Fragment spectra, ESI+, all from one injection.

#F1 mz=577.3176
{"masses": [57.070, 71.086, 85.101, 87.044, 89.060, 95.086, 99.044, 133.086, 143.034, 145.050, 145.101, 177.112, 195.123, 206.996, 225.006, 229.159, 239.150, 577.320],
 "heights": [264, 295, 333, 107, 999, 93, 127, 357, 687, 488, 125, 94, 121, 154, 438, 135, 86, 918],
 "annotation": ["C4H9+", "C5H11+", "C6H13+", "C4H7O2+", "C4H9O2+", "C7H11+", "C5H7O2+", "", "C6H7O4+", "C6H9O4+", "C11H13+", "C8H17O4+", "C8H19O5+", "", "", "C16H21O+", "C10H23O6+", "precursor"]}
Annotation: Tentative composition C26H50NaO12+. (p = 0.70). RT = 318 s.
Candidates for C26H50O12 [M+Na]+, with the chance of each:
  0.33 CCCCCCCC(=O)OCCOCCOCCOCCOCCOCCOCCOCCOCC(=O)O
  0.19 CCCCC(CC)C(=O)OCCOCCOCCOCCOCCOCCOCCOCCOCC(=O)O
  0.48 none of these

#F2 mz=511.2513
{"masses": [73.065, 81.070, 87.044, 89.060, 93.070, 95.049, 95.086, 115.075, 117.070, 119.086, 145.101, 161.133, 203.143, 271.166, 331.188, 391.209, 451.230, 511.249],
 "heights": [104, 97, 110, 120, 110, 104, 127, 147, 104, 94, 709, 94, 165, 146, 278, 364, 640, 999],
 "annotation": ["C4H9O+", "C6H9+", "C4H7O2+", "C4H9O2+", "C7H9+", "C6H7O+", "C7H11+", "C6H11O2+", "C9H9+", "C9H11+", "C11H13+", "C12H17+", "C14H19O+", "C16H24NaO2+", "C18H28NaO4+", "C20H32NaO6+", "C22H36NaO8+ (loss of C2H4O2)", "precursor"]}
Annotation: Tentatively (4,6,8,10-tetraacetyloxy-7-propylundecan-2-yl) acetate, CCCC(C(CC(C)OC(C)=O)OC(C)=O)C(CC(CC(C)OC(C)=O)OC(C)=O)OC(C)=O or a related isomer (C24H40O10, [M+Na]+). (p = 0.50). RT = 319 s.
Candidates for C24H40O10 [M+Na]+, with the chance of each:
  0.11 (4,6,8,10-tetraacetyloxy-7-propylundecan-2-yl) acetate, CCCC(C(CC(C)OC(C)=O)OC(C)=O)C(CC(CC(C)OC(C)=O)OC(C)=O)OC(C)=O
  0.89 none of these

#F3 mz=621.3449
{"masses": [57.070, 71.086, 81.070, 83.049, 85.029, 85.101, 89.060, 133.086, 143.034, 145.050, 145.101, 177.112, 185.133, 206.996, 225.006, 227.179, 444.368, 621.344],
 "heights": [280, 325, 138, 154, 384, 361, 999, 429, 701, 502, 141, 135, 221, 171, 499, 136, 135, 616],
 "annotation": ["C4H9+", "C5H11+", "C6H9+", "C5H7O+", "C4H5O2+", "C6H13+", "C4H9O2+", "", "C6H7O4+", "C6H9O4+", "C11H13+", "C8H17O4+", "C14H17+", "", "", "C17H23+", "", "precursor"]}
Annotation: C28H54NaO13+; most likely C28H54O13 as [M+Na]+. No structure assigned. This ion alone may not settle the call. (p = 0.77). RT = 319 s

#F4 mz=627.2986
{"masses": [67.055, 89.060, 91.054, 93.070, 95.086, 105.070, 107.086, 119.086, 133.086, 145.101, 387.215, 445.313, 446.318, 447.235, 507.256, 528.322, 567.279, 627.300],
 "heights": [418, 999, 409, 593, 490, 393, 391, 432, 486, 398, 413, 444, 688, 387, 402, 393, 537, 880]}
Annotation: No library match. No formula scored well. Neutral losses: C2H4O2 to 567.279, C6H12O6 to 447.235. Small ions: 145.101 C11H13+, 119.086 C9H11+, 107.086 C8H11+, 105.070 C8H9+, 95.086 C7H11+, 93.070 C7H9+, 91.054 C7H7+, 89.060 C4H9O2+, 67.055 C5H7+. Possible markers: 91.054 (benzyl or tropylium), 89.060 (polyethylene glycol unit). RT = 319 s

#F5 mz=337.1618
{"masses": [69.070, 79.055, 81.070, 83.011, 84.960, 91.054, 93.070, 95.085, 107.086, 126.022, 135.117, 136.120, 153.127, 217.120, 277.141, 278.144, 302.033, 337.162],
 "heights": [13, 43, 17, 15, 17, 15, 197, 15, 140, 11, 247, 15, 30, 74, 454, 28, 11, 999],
 "annotation": ["", "C6H7+", "", "", "", "", "C7H9+", "", "C8H11+", "", "C10H15+", "", "C10H17O+", "C12H18NaO2+", "C14H22NaO4+ (loss of C2H4O2)", "", "", "precursor"]}
Annotation: C16H26NaO6+; most likely C16H26O6 as [M+Na]+. No structure assigned. (p = 0.74). RT = 320 s.
Candidates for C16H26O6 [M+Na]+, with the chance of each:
  0.24 CC(=O)OCC(C)C1CC(OC(C)=O)C(C)C1COC(C)=O
  0.11 CC(=O)OCC1(C)CCCC(OC(C)=O)C1(C)COC(C)=O
  0.08 CC(=O)OC1CC(C)(C(C)C)CC(OC(C)=O)C1OC(C)=O
  0.08 CC(=O)OCC(OC(C)=O)C(C)(C)C(C=C(C)C)OC(C)=O
  0.49 none of these

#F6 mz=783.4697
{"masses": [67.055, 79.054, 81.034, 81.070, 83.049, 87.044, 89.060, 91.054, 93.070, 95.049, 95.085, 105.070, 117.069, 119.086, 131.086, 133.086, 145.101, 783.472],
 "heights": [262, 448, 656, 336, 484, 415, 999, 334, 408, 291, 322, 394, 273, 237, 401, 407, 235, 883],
 "annotation": ["C5H7+", "C6H7+", "C5H5O+", "C6H9+", "C5H7O+", "C4H7O2+", "C4H9O2+", "C7H7+", "C7H9+", "C6H7O+", "C7H11+", "C8H9+", "C9H9+", "C9H11+", "C10H11+", "", "C11H13+", "precursor"]}
Annotation: [M+Na]+ of C36H72O16; best candidate, uncertain: CCCCCCCC(=O)OCCOCCOCCOCCOCCOCCOCCOCCOCCOCCOCCOCCOCCOCCO. This ion alone may not settle the call. (p = 0.59). RT = 320 s

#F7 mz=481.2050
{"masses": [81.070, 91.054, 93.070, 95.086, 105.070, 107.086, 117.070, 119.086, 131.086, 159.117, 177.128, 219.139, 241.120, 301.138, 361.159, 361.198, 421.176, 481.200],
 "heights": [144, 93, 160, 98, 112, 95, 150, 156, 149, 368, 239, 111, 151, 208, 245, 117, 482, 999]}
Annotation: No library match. No formula scored well. Small ions: 159.117 C12H15+, 131.086 C10H11+, 119.086 C9H11+, 117.070 C9H9+, 107.086 C8H11+, 105.070 C8H9+, 95.086 C7H11+, 93.070 C7H9+, 91.054 C7H7+, 81.070 C6H9+. Possible markers: 91.054 (benzyl or tropylium). RT = 320 s

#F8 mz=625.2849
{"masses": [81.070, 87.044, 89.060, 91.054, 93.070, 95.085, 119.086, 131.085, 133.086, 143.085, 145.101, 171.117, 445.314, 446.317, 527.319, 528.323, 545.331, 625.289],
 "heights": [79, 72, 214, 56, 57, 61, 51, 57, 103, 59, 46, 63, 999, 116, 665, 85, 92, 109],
 "annotation": ["C6H9+", "C4H7O2+", "C4H9O2+", "C7H7+", "C7H9+", "C7H11+", "C9H11+", "C10H11+", "", "C11H11+", "C11H13+", "C13H15+", "C22H46NaO7+", "", "C26H48NaO9+ (loss of H2O4S)", "", "C26H50NaO10+ (loss of SO3)", "precursor"]}
Annotation: Tentative composition C26H50NaO13S+. This ion alone may not settle the call. (p = 0.71). RT = 320 s

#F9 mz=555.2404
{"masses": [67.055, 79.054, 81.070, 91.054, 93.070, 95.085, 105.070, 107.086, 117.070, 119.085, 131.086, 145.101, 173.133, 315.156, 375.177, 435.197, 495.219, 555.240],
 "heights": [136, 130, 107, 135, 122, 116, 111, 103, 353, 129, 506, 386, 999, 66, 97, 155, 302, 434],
 "annotation": ["C5H7+", "C6H7+", "C6H9+", "C7H7+", "C7H9+", "C7H11+", "C8H9+", "C8H11+", "C9H9+", "C9H11+", "C10H11+", "C11H13+", "C13H17+", "C17H24NaO4+", "C19H28NaO6+", "C21H32NaO8+", "C23H36NaO10+ (loss of C2H4O2)", "precursor"]}
Annotation: C25H40NaO12+; most likely C25H40O12 as [M+Na]+. No structure assigned. This ion alone may not settle the call. (p = 0.71). RT = 322 s

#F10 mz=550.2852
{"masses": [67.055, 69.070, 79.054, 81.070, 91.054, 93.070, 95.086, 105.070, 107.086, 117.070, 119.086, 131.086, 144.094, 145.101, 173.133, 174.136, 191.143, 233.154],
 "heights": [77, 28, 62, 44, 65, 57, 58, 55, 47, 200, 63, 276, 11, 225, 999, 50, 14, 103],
 "annotation": ["C5H7+", "", "C6H7+", "C6H9+", "C7H7+", "C7H9+", "C7H11+", "C8H9+", "C8H11+", "C9H9+", "C9H11+", "C10H11+", "", "C11H13+", "C13H17+", "", "", "C15H21O2+"]}
Annotation: C25H44NO12+; most likely C25H40O12 as [M+NH4]+. No structure assigned. (p = 0.79). RT = 322 s

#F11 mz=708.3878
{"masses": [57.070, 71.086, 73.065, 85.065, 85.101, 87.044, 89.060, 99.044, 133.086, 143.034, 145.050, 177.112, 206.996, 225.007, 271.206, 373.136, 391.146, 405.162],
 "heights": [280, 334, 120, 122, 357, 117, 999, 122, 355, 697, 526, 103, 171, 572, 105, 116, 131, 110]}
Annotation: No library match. No formula scored well. Small ions: 99.044 C5H7O2+, 89.060 C4H9O2+, 87.044 C4H7O2+, 85.101 C6H13+, 85.065 C5H9O+, 73.065 C4H9O+, 71.086 C5H11+, 57.070 C4H9+. Possible markers: 89.060 (polyethylene glycol unit). RT = 323 s

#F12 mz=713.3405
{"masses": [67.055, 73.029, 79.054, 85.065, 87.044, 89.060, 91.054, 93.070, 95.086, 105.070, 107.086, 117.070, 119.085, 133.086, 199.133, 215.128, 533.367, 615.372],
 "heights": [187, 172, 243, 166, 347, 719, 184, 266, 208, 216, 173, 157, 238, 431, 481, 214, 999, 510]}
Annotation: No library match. No formula scored well. Small ions: 119.085 C9H11+, 117.070 C9H9+, 107.086 C8H11+, 105.070 C8H9+, 95.086 C7H11+, 93.070 C7H9+, 91.054 C7H7+, 89.060 C4H9O2+, 87.044 C4H7O2+, 85.065 C5H9O+, 79.054 C6H7+, 73.029 C3H5O2+, 67.055 C5H7+. Possible markers: 91.054 (benzyl or tropylium), 89.060 (polyethylene glycol unit). RT = 324 s

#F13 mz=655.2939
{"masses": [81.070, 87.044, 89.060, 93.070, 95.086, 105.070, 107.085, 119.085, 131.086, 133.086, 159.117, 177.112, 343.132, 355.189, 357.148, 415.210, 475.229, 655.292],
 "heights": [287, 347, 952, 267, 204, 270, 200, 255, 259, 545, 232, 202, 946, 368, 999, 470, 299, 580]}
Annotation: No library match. Formula candidates: C32H47O14+ 0.45. Neutral losses: C6H12O6 to 475.229. Small ions: 159.117 C12H15+, 131.086 C10H11+, 119.085 C9H11+, 107.085 C8H11+, 105.070 C8H9+, 95.086 C7H11+, 93.070 C7H9+, 89.060 C4H9O2+, 87.044 C4H7O2+, 81.070 C6H9+. Possible markers: 89.060 (polyethylene glycol unit). RT = 324 s

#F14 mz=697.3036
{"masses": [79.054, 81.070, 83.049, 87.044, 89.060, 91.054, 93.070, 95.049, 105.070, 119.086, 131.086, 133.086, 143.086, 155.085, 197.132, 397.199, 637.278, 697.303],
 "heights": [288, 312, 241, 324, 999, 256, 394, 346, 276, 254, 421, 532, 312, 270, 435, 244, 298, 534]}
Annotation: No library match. No formula scored well. Small ions: 155.085 C12H11+, 143.086 C11H11+, 131.086 C10H11+, 119.086 C9H11+, 105.070 C8H9+, 95.049 C6H7O+, 93.070 C7H9+, 91.054 C7H7+, 89.060 C4H9O2+, 87.044 C4H7O2+, 83.049 C5H7O+, 81.070 C6H9+, 79.054 C6H7+. Possible markers: 91.054 (benzyl or tropylium), 89.060 (polyethylene glycol unit). RT = 325 s

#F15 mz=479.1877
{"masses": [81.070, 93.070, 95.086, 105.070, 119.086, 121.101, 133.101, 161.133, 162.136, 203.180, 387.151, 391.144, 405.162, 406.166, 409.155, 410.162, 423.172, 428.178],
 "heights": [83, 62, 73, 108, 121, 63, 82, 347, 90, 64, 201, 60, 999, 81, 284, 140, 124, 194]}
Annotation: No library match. No formula scored well. Small ions: 161.133 C12H17+, 121.101 C9H13+, 119.086 C9H11+, 105.070 C8H9+, 95.086 C7H11+, 93.070 C7H9+, 81.070 C6H9+. RT = 326 s

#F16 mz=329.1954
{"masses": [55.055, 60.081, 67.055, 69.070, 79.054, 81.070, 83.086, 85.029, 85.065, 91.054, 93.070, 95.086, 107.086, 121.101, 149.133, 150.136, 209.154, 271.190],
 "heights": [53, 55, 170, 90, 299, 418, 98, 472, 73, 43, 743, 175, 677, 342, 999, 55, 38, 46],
 "annotation": ["C4H7+", "", "C5H7+", "C5H9+", "C6H7+", "C6H9+", "C6H11+", "C4H5O2+", "C5H9O+", "C7H7+", "C7H9+", "C7H11+", "C8H11+", "C9H13+", "C11H17+", "", "", "C15H27O4+ (loss of C2H2O2)"]}
Annotation: C17H29O6+; most likely C17H28O6 as [M+H]+. No structure assigned. Likely class: Carboxylic acids and derivatives. (p = 0.85). RT = 326 s

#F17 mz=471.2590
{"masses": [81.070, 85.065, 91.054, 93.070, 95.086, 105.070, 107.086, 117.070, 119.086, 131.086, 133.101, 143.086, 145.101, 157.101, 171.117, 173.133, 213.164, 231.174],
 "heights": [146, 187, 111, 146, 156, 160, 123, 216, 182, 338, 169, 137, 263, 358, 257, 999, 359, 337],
 "annotation": ["C6H9+", "C5H9O+", "C7H7+", "C7H9+", "C7H11+", "C8H9+", "C8H11+", "C9H9+", "C9H11+", "C10H11+", "", "C11H11+", "C11H13+", "C12H13+", "C13H15+", "C13H17+", "C16H21+", "C16H23O+"]}
Annotation: Tentative composition C24H39O9+. (p = 0.62). RT = 326 s

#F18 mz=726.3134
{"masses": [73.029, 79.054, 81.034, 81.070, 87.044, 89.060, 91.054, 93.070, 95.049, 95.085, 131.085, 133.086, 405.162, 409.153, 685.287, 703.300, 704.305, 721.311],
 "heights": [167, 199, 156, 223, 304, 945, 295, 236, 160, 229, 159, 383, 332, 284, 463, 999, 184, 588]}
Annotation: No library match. No formula scored well. Small ions: 131.085 C10H11+, 95.085 C7H11+, 95.049 C6H7O+, 93.070 C7H9+, 91.054 C7H7+, 89.060 C4H9O2+, 87.044 C4H7O2+, 81.070 C6H9+, 81.034 C5H5O+, 79.054 C6H7+, 73.029 C3H5O2+. Possible markers: 91.054 (benzyl or tropylium), 89.060 (polyethylene glycol unit). RT = 327 s

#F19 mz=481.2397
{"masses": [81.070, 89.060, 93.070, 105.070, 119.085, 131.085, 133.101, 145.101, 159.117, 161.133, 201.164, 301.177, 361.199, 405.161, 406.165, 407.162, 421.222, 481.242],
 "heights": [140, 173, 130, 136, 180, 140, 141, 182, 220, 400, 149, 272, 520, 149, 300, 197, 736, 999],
 "annotation": ["C6H9+", "C4H9O2+", "C7H9+", "C8H9+", "C9H11+", "C10H11+", "", "C11H13+", "C12H15+", "C12H17+", "C15H21+", "C17H26NaO3+", "C19H30NaO5+", "", "", "", "C23H33O7+ (loss of H5NaO2)", "precursor"]}
Annotation: Tentative composition C23H38NaO9+. (p = 0.59). RT = 327 s

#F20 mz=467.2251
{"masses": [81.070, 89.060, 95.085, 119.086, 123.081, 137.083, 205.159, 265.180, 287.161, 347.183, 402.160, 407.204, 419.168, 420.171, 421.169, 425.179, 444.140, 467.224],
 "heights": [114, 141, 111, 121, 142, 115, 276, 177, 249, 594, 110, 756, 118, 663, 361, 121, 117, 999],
 "annotation": ["C6H9+", "C4H9O2+", "C7H11+", "C9H11+", "C8H11O+", "", "C14H21O+", "C16H25O3+", "C16H24NaO3+", "C18H28NaO5+", "", "C20H32NaO7+ (loss of C2H4O2)", "", "", "", "C19H30NaO9+ (loss of C3H6)", "", "precursor"]}
Annotation: C22H36NaO9+; most likely C22H36O9 as [M+Na]+. No structure assigned. (p = 0.86). RT = 327 s

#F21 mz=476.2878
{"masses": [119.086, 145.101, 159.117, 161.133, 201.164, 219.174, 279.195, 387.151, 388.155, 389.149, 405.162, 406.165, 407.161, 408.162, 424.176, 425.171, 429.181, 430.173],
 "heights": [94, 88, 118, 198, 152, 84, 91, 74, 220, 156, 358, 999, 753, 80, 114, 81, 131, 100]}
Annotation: C23H42NO9+; most likely C23H38O9 as [M+NH4]+. No structure assigned. Some main peaks are unassigned, so the spectrum may be mixed. RT = 328 s

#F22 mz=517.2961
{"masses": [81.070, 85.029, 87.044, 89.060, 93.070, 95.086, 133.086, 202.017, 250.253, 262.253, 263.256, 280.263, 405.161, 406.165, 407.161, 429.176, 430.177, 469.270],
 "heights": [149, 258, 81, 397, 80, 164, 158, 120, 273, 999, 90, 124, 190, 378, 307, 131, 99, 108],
 "annotation": ["C6H9+", "C4H5O2+", "C4H7O2+", "C4H9O2+", "C7H9+", "C7H11+", "", "", "C17H32N+", "C18H32N+", "", "C18H34NO+", "", "", "", "", "", ""]}
Annotation: Tentative composition C22H41N6O8+. This spectrum alone may not be enough to confirm it. (p = 0.61). RT = 328 s

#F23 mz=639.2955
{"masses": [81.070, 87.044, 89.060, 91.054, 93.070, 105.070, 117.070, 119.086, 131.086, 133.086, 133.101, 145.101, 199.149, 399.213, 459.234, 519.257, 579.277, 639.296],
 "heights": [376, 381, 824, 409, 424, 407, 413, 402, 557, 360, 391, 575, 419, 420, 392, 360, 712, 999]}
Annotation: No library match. Formula candidates: C27H47N2O15+ 0.19. Neutral losses: C2H4O2 to 579.277, C6H12O6 to 459.234. Small ions: 145.101 C11H13+, 131.086 C10H11+, 119.086 C9H11+, 117.070 C9H9+, 105.070 C8H9+, 93.070 C7H9+, 91.054 C7H7+, 89.060 C4H9O2+, 87.044 C4H7O2+, 81.070 C6H9+. Possible markers: 91.054 (benzyl or tropylium), 89.060 (polyethylene glycol unit). RT = 329 s

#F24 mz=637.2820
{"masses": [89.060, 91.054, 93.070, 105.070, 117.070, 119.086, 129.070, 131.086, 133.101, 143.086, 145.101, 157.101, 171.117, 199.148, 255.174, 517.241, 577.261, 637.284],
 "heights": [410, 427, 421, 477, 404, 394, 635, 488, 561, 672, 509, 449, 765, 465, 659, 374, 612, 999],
 "annotation": ["C4H9O2+", "C7H7+", "C7H9+", "C8H9+", "C9H9+", "C9H11+", "C10H9+", "C10H11+", "", "C11H11+", "C11H13+", "C12H13+", "C13H15+", "C15H19+", "C18H23O+", "", "C28H42NaO11+ (loss of C2H4O2)", "precursor"]}
Annotation: Tentative composition C30H46NaO13+. (p = 0.56). RT = 330 s

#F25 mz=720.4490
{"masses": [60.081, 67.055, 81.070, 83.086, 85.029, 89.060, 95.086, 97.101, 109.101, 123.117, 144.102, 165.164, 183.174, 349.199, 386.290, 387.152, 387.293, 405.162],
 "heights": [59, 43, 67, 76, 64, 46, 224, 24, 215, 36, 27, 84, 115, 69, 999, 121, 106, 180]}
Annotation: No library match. Formula candidates: C40H66NO8S+ 0.57. Top candidate: [M+H]+ of C40H65NO8S. Assuming C40H66NO8S+: assigned ions: 386.290 C21H40NO5+, 349.199 C24H29S+, 183.174 C12H23O+, 165.164 C12H21+, 109.101 C8H13+, 95.086 C7H11+, 85.029 C4H5O2+, 83.086 C6H11+, 81.070 C6H9+, 67.055 C5H7+, 60.081 C3H10N+. RT = 332 s

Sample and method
Source: Homo sapiens
MS platform: Q Exactive
Study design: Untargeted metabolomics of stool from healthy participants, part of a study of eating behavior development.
This injection: clinical group: healthy; material: stool; extract: ethanol-water (9:1); method: C18 RP-UHPLC, Q Exactive, positive mode
Data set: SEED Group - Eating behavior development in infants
